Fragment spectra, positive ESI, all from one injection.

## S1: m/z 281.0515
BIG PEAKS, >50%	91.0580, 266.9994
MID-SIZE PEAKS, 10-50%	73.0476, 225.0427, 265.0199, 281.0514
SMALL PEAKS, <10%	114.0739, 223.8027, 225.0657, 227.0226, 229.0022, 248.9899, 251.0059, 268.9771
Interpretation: Likely siloxane background ion. Confidence 0.95. RT = 965 s

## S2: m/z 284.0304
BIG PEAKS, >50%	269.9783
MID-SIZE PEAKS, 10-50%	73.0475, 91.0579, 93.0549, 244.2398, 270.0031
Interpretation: Likely inorganic or metal-containing ion. This scan alone may not settle the call. Confidence 0.64. RT = 968 s

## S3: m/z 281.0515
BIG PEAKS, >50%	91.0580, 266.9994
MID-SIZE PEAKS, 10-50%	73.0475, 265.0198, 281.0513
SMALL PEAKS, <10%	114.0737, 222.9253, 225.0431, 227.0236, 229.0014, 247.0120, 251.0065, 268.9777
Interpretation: Likely siloxane background ion. Confidence 0.95. RT = 986 s

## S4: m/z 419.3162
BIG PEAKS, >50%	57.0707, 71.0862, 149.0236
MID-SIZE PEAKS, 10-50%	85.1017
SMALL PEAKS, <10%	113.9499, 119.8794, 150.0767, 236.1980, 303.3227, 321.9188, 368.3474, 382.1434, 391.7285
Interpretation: Fragments with one fitting formula: 150.0767 C5H12NO4+, 85.1017 C6H13+. RT = 992 s

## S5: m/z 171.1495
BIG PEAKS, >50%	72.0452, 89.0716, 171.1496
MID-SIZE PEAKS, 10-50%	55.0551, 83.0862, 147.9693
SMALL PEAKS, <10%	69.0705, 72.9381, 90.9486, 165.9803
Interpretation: Ion C9H19N2O+, likely [M+H]+ of C9H18N2O; structure open. Confidence 0.89. RT = 994 s.
Chance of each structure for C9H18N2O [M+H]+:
  3-Cyclohexyl-1,1-dimethylurea, CN(C)C(=O)NC1CCCCC1: 0.28
  none of these: 0.72
Peak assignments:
  55.0551 C4H7+
  69.0705 C5H9+
  72.0452 C3H6NO+ (loss of C6H13N)
  83.0862 C6H11+ (loss of C3H8N2O)
  89.0716 C3H9N2O+ (loss of C6H10)
  171.1496 C9H19N2O+ (precursor)

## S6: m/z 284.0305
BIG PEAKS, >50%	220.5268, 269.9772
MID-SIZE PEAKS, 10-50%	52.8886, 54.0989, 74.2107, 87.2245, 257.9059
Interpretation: Likely inorganic or metal-containing ion. This scan alone may not settle the call. Confidence 0.78. RT = 1006 s

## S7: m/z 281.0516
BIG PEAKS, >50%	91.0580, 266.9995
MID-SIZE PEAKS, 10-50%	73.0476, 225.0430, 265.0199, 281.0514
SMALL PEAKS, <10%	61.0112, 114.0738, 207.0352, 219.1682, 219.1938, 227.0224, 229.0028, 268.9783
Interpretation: Likely siloxane background ion. Confidence 0.95. RT = 1007 s

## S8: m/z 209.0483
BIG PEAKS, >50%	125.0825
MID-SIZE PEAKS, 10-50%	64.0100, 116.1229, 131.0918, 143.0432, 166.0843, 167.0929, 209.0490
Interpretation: No confident match or formula. RT = 1022 s

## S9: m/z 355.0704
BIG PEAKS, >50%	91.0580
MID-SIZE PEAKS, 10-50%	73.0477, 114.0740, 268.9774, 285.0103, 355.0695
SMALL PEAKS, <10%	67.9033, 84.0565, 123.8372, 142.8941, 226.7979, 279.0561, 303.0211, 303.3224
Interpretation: Likely siloxane background ion. Confidence 0.95. RT = 1031 s

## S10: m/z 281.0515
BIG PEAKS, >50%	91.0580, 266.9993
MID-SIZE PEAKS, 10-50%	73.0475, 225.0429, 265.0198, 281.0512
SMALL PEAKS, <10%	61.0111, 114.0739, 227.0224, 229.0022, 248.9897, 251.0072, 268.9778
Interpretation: Likely siloxane background ion. Confidence 0.95. RT = 1033 s

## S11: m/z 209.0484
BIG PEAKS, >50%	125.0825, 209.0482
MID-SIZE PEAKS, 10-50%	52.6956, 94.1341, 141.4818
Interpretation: Likely siloxane background ion. This scan alone may not settle the call. Confidence 0.93. RT = 1038 s

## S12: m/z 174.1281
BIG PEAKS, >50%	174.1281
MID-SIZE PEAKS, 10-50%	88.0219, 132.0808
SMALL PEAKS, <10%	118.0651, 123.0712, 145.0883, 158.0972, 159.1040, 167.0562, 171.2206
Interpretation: [M+H]+ of C12H15N, probably 2,2,4-Trimethyl-1,2-dihydroquinoline, CC1=CC(C)(C)Nc2ccccc21. Confidence 0.83. RT = 1041 s.
Chance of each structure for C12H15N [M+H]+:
  2,2,4-Trimethyl-1,2-dihydroquinoline, CC1=CC(C)(C)Nc2ccccc21: 0.83
  none of these: 0.17
Peak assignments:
  118.0651 C8H8N+ (loss of C4H8)
  132.0808 C9H10N+ (loss of C3H6)
  145.0883 C10H11N+•
  158.0972 C11H12N+ (loss of CH4)
  159.1040 C11H13N+•
  174.1281 C12H16N+ (precursor)

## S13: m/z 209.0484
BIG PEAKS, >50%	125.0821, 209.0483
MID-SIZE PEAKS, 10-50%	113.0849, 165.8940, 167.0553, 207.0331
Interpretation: Likely siloxane background ion. This scan alone may not settle the call. Confidence 0.93. RT = 1043 s

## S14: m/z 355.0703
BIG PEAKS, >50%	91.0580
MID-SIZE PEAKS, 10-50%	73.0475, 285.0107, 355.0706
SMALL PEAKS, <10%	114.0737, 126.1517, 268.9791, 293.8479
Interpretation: Likely siloxane background ion. Confidence 0.95. RT = 1075 s

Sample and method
Organism: Synechococcus elongatus
MS platform: Q Exactive HF
Preparation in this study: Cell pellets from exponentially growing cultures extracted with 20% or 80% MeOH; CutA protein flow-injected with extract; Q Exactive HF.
This injection: treatment: CutA protein flow injection; extract: 20% methanol; genotype: wild type
Dataset: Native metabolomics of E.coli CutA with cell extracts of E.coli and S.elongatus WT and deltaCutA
